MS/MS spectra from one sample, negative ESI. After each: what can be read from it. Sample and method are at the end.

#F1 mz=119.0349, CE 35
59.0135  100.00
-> The ion is C4H7O4-. Estimated probability 1.00. The spectrum may be mixed. tR 3.0 min.
Annotated peaks: m/z 59.0135 C2H3O2- loss of C2H4O2

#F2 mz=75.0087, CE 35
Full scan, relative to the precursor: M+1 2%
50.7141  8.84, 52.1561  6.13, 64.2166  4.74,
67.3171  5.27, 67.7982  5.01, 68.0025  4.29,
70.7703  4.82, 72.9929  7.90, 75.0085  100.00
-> Ion C2H3O3-, likely [M-H]- of C2H4O3; structure open. tR 3.0 min.

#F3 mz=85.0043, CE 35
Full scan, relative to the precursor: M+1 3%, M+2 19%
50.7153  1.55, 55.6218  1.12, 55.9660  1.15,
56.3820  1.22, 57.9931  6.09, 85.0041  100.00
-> Ion C2HN2O2-, likely [M-H]- of C2H2N2O2; structure open. Estimated probability 0.95. tR 3.0 min.
Annotated peaks: m/z 85.0041 precursor; m/z 57.9931 CNO2- loss of HCN

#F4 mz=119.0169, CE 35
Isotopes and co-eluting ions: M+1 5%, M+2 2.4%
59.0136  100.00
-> Ion C4H7O2S-, likely [M-H]- of C4H8O2S; structure open. Estimated probability 0.89. tR 3.0 min.
Ranked candidates for C4H8O2S [M-H]-: 0.21 3-(Methylthio)propionic acid, CSCCC(=O)O; 0.03 2-sulfanylethyl acetate, CC(=O)OCCS; 0.76 other
Annotated peaks: m/z 59.0136 C2H3O2- loss of C2H4S

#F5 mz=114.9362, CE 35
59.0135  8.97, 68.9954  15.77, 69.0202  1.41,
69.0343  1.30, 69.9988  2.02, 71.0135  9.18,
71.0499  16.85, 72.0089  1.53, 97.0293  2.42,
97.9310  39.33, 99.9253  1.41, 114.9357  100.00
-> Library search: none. No formula scored well. The spectrum may be mixed. tR 3.1 min.

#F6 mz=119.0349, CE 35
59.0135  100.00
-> The ion is C4H7O4-. Estimated probability 1.00. The spectrum may be mixed. tR 3.1 min.
Annotated peaks: m/z 59.0135 C2H3O2- loss of C2H4O2

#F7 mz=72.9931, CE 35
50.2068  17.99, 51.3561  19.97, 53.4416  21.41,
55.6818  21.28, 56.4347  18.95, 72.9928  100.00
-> The ion is C2HO3-. A better scan would help confirm this. tR 3.1 min.

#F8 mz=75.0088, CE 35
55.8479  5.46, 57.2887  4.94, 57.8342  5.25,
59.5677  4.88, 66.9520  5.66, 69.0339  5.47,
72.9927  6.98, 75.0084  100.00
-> Ion C2H3O3-, likely [M-H]- of C2H4O3; structure open. tR 3.1 min.

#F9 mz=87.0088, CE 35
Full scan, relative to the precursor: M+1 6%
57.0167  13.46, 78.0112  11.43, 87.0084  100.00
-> The ion is C3H3O3-. A better scan would help confirm this. tR 3.1 min.

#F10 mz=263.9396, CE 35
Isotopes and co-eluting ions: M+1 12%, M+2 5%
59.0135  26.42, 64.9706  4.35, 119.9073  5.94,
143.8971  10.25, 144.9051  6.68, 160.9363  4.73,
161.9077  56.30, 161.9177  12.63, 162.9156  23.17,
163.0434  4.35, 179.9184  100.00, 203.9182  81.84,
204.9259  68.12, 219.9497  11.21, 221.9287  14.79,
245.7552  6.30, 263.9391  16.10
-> Likely inorganic or metal-containing ion. Estimated probability 0.80. tR 3.1 min.

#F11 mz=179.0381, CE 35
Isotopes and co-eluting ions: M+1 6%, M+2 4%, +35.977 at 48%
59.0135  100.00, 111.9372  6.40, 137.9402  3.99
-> Ion formula probably C6H11O4S-. Another ion of the same compound would help confirm this. Estimated probability 0.74. tR 3.1 min.
Annotated peaks: m/z 59.0135 C2H3O2-

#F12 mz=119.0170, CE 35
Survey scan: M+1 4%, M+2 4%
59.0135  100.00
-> Ion C4H7O2S-, likely [M-H]- of C4H8O2S; structure open. Estimated probability 0.89. tR 3.1 min.
Ranked candidates for C4H8O2S [M-H]-: 0.21 3-(Methylthio)propionic acid, CSCCC(=O)O; 0.03 2-sulfanylethyl acetate, CC(=O)OCCS; 0.76 other
Annotated peaks: m/z 59.0135 C2H3O2- loss of C2H4S

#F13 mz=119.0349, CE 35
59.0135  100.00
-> The ion is C4H7O4-. Estimated probability 1.00. The spectrum may be mixed. tR 3.1 min.
Annotated peaks: m/z 59.0135 C2H3O2- loss of C2H4O2

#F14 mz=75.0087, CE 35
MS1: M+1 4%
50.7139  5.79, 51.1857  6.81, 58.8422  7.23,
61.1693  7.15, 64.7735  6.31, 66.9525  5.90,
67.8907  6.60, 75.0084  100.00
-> The ion is C2H3O3-. A better scan would help confirm this. tR 3.2 min.

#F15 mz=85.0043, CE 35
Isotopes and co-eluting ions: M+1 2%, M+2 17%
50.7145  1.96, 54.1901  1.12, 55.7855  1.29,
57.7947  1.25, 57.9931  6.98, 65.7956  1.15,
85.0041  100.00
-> Ion C2HN2O2-, likely [M-H]- of C2H2N2O2; structure open. A better scan would help confirm this. Estimated probability 0.87. tR 3.2 min.
Ranked candidates for C2H2N2O2 [M-H]-: 0.24 1-cyano-N-hydroxyformamide, N#CC(=O)NO; 0.76 other
Annotated peaks: m/z 85.0041 precursor; m/z 57.9931 CNO2- loss of HCN

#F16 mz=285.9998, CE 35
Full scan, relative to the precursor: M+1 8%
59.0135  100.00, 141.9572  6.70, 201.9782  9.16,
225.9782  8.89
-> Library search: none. Tentative formulas, best first: C6H10ClN3O6P- (88% of fragment height); C5H10N3O7P2- (88% of fragment height). Fragments with one fitting formula: 59.0135 C2H3O2-. tR 3.2 min.

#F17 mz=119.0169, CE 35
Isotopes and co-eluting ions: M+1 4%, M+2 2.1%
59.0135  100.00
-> Ion C4H7O2S-, likely [M-H]- of C4H8O2S; structure open. Estimated probability 0.89. tR 3.2 min.
Ranked candidates for C4H8O2S [M-H]-: 0.21 3-(Methylthio)propionic acid, CSCCC(=O)O; 0.03 2-sulfanylethyl acetate, CC(=O)OCCS; 0.76 other
Annotated peaks: m/z 59.0135 C2H3O2- loss of C2H4S

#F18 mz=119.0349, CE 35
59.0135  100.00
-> The ion is C4H7O4-. Estimated probability 1.00. The spectrum may be mixed. tR 3.2 min.
Annotated peaks: m/z 59.0135 C2H3O2- loss of C2H4O2

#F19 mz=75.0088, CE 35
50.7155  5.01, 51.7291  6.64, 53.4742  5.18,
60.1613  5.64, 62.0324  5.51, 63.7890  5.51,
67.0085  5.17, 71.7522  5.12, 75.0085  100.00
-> The ion is C2H3O3-. A better scan would help confirm this. tR 3.2 min.

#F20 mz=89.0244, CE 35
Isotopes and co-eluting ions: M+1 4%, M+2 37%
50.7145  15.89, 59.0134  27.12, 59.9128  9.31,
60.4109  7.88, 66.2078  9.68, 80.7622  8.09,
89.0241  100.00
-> The ion is C3H5O3-. A better scan would help confirm this. tR 3.3 min.

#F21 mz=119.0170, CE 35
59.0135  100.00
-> Ion C4H7O2S-, likely [M-H]- of C4H8O2S; structure open. Estimated probability 0.89. The spectrum may be mixed. tR 3.3 min.
Ranked candidates for C4H8O2S [M-H]-: 0.21 3-(Methylthio)propionic acid, CSCCC(=O)O; 0.03 2-sulfanylethyl acetate, CC(=O)OCCS; 0.76 other
Annotated peaks: m/z 59.0135 C2H3O2- loss of C2H4S

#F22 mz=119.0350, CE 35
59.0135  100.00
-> The ion is C4H7O4-. Estimated probability 1.00. The spectrum may be mixed. tR 3.3 min.
Annotated peaks: m/z 59.0135 C2H3O2- loss of C2H4O2

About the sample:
Source: Homo sapiens
MS platform: Thermo Orbitrap Fusion Lumos Tribrid
Preparation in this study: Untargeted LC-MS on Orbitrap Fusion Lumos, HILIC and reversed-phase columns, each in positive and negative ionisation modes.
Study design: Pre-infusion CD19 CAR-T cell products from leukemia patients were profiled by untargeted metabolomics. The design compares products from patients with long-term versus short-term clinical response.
Clinical group: leukemia
Material: pre-infusion CD19 CAR-T cells
Method: HILIC negative mode
Sample metadata: sample source: CAR-T cells
Study: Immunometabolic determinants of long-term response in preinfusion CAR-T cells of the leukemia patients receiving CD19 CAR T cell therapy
